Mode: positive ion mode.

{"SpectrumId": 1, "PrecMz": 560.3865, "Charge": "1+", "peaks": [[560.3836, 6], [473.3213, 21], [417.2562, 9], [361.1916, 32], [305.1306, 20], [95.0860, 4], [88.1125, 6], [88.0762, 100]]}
Low-mass fragments fit 88.1125 C5H14N+, 88.0762 C4H10NO+. Formula: undetermined. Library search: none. Eluted at 7.6 min.

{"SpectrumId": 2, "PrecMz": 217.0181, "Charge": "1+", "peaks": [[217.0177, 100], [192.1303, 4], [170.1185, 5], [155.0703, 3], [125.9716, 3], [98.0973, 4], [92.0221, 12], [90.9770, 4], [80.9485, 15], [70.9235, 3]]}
Likely inorganic or metal-containing ion. This scan alone may not settle the call. Eluted at 7.6 min.

{"SpectrumId": 3, "PrecMz": 461.3625, "Charge": "1+", "peaks": [[461.3619, 100, "C29H49O4+ precursor"], [443.3498, 8], [429.3351, 6], [411.3236, 9], [383.3315, 5, "C27H43O+ loss of C2H6O3"], [333.2757, 5], [278.1727, 4], [219.7886, 4], [175.1479, 6, "C13H19+"], [149.0237, 9, "C8H5O3+"], [119.0859, 8, "C9H11+"], [109.1016, 6, "C8H13+"], [97.1014, 6, "C7H13+"], [95.0858, 8, "C7H11+"], [93.0702, 7, "C7H9+"], [85.1019, 7, "C6H13+"], [83.0861, 5, "C6H11+"], [81.0709, 4, "C6H9+"], [71.0862, 9, "C5H11+"], [69.0705, 16, "C5H9+"], [59.0611, 5], [57.0707, 10, "C4H9+"]]}
Ion formula probably C29H49O4+. Eluted at 7.5 min.

{"SpectrumId": 4, "PrecMz": 156.1384, "Charge": "1+", "peaks": [[156.1382, 70, "C9H18NO+ precursor"], [114.9526, 5], [98.0969, 97, "C6H12N+ loss of C3H6O"], [96.0812, 9, "C6H10N+ loss of C3H8O"], [70.0659, 5, "C4H8N+ loss of C5H10O"], [58.0660, 100, "C3H8N+ loss of C6H10O"]]}
Tentatively Triacetonamine, CC1(C)CC(=O)CC(C)(C)N1 (C9H17NO, [M+H]+). Eluted at 7.5 min.
Ranked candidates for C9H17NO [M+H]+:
Triacetonamine, CC1(C)CC(=O)CC(C)(C)N1, p=66%
not listed, p=34%

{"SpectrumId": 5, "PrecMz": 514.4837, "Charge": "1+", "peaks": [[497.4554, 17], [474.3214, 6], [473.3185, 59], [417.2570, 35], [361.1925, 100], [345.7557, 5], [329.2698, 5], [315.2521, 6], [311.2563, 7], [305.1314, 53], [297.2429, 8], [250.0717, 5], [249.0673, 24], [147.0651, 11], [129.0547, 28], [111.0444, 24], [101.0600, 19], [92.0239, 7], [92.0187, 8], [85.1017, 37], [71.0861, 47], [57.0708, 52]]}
Ion formula probably C31H64NO4+. Another ion of the same compound would help confirm this. Some main peaks are unassigned, so the spectrum may be mixed. Eluted at 7.6 min.

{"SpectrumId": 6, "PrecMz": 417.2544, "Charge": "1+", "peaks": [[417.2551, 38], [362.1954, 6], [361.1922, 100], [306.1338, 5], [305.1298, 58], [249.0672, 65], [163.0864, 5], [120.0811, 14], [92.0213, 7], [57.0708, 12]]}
Neutral losses: C4H8 to 361.1922. Low-mass fragments fit 120.0811 C8H10N+. Ranked ion formulas (unconfirmed): C27H33N2O2+ (59% of fragment height). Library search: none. Eluted at 7.5 min.

{"SpectrumId": 7, "PrecMz": 142.1227, "Charge": "1+", "peaks": [[142.1226, 62, "C8H16NO+ precursor"], [84.0813, 100, "C5H10N+ loss of C3H6O"], [71.0610, 4], [58.0659, 34, "C3H8N+ loss of C5H8O"]]}
Ion C8H16NO+, likely [M+H]+ of C8H15NO; structure open. Eluted at 7.7 min.

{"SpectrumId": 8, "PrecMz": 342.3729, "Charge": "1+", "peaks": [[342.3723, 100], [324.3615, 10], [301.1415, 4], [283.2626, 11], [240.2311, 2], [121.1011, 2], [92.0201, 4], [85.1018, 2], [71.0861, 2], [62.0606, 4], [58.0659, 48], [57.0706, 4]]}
Low-mass fragments fit 62.0606 C2H8NO+, 57.0706 C4H9+. Formula: undetermined. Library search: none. Eluted at 7.6 min.

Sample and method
Organism or sample type: Homo sapiens
Mass spectrometer: Q-Exactive MS
Study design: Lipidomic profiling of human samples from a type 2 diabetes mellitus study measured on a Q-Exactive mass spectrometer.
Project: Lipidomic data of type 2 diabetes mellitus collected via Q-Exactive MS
